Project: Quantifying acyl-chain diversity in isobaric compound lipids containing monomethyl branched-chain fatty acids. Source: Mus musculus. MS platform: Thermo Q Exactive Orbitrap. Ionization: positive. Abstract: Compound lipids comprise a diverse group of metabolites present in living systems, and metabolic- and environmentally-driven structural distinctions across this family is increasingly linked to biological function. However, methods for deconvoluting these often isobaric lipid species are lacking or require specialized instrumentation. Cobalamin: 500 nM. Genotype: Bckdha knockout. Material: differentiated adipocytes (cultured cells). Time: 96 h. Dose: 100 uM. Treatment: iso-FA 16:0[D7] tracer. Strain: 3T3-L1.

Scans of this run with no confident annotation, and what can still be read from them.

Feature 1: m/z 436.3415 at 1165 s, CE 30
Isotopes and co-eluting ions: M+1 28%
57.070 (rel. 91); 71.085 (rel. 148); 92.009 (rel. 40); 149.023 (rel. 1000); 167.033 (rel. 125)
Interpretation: C26H46NO4+; most likely C26H42O4 as [M+NH4]+. No structure assigned. Estimated probability 0.93.
Peak assignments: 167.033 C8H7O4+ | 149.023 C8H5O3+ | 71.085 C5H11+ | 57.070 C4H9+
Ranked candidates for C26H42O4 [M+NH4]+: Dinonyl phthalate, CCCCCCCCCOC(=O)c1ccccc1C(=O)OCCCCCCCCC 0.11 | Octyl decyl phthalate, CCCCCCCCCCOC(=O)c1ccccc1C(=O)OCCCCCCCC 0.05 | 1-O-heptyl 2-O-undecyl benzene-1,2-dicarboxylate, CCCCCCCCCCCOC(=O)c1ccccc1C(=O)OCCCCCCC 0.04 | bis(2-ethylheptyl) benzene-1,2-dicarboxylate, CCCCCC(CC)COC(=O)c1ccccc1C(=O)OCC(CC)CCCCC 0.03 | none of these 0.77

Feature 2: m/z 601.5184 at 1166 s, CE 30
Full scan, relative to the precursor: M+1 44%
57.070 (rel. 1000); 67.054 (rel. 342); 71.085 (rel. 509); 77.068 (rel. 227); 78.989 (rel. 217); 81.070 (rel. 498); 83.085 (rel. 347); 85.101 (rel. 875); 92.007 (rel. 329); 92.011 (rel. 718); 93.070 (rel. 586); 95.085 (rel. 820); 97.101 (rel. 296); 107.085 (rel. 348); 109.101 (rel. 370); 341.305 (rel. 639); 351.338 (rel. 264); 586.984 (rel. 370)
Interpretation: Best ion formula, uncertain: C39H69O4+.
Peak assignments: 341.305 C21H41O3+ | 109.101 C8H13+ | 107.085 C8H11+ | 97.101 C7H13+ | 95.085 C7H11+ | 93.070 C7H9+ | 85.101 C6H13+ | 83.085 C6H11+ | 81.070 C6H9+ | 71.085 C5H11+ | 67.054 C5H7+ | 57.070 C4H9+

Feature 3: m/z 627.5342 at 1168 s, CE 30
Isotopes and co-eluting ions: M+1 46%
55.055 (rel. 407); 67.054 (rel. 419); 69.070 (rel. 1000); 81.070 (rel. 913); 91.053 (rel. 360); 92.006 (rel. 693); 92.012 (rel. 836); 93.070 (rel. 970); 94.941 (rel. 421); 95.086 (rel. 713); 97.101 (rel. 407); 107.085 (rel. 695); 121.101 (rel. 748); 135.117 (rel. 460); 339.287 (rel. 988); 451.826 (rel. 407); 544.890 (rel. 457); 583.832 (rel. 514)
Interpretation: Best ion formula, uncertain: C41H71O4+. Estimated probability 0.74.
Peak assignments: 135.117 C10H15+ | 121.101 C9H13+ | 107.085 C8H11+ | 97.101 C7H13+ | 95.086 C7H11+ | 93.070 C7H9+ | 81.070 C6H9+ | 69.070 C5H9+ | 67.054 C5H7+ | 55.055 C4H7+
